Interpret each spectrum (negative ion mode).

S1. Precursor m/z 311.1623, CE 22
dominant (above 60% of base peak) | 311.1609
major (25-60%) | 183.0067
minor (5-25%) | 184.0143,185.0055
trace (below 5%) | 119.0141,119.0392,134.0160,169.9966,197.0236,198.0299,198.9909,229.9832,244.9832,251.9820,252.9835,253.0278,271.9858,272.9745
Tentative composition C20H23O3-. Estimated probability 0.69. Elutes at 1205 s.

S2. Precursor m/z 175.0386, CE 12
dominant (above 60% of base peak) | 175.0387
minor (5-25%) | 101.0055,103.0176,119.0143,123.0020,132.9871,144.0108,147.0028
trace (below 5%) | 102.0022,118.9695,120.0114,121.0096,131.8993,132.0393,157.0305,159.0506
Tentative composition C10H7O3-. Elutes at 1211 s.

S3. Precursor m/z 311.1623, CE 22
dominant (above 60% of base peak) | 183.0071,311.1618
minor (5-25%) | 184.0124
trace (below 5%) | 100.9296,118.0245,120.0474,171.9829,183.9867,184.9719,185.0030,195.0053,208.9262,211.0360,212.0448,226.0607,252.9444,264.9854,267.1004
Tentative composition C20H23O3-. This scan alone may not settle the call. Estimated probability 0.83. Elutes at 1214 s.

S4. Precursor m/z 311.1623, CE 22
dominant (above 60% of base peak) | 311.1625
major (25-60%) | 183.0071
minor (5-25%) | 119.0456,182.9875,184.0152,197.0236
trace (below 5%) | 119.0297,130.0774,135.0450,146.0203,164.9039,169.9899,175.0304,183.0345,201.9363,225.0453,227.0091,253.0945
Tentative composition C20H23O3-. Estimated probability 0.81. Elutes at 1194 s.
Peak assignments: 135.0450 = C8H7O2-; 311.1625 = C20H23O3- precursor

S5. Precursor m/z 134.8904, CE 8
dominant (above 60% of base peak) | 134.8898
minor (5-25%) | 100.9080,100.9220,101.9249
Reads as inorganic or metal-containing ion. This scan alone may not settle the call. Estimated probability 0.78. Elutes at 1194 s.

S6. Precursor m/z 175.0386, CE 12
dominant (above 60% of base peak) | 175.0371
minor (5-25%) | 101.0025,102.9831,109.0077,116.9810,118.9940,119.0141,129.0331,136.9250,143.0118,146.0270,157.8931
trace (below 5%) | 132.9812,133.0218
Losses from the precursor: CH4O to 143.0118, CH2O2 to 129.0331. Elutes at 1187 s.

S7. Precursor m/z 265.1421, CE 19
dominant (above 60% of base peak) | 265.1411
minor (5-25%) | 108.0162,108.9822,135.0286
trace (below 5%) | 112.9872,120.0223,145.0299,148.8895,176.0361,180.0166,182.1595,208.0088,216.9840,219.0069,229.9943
Tentative composition C15H21O4-. Elutes at 1217 s.

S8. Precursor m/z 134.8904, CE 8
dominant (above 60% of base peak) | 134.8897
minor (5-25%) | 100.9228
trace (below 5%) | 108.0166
Reads as inorganic or metal-containing ion. This scan alone may not settle the call. Estimated probability 0.78. Elutes at 1183 s.

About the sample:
Source: Homo sapiens
MS platform: Agilent 6550 QTOF
Study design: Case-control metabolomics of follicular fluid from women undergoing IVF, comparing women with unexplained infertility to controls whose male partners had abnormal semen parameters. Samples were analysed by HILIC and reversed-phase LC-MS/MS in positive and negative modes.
Method: HILIC negative mode
Material: follicular fluid
Sample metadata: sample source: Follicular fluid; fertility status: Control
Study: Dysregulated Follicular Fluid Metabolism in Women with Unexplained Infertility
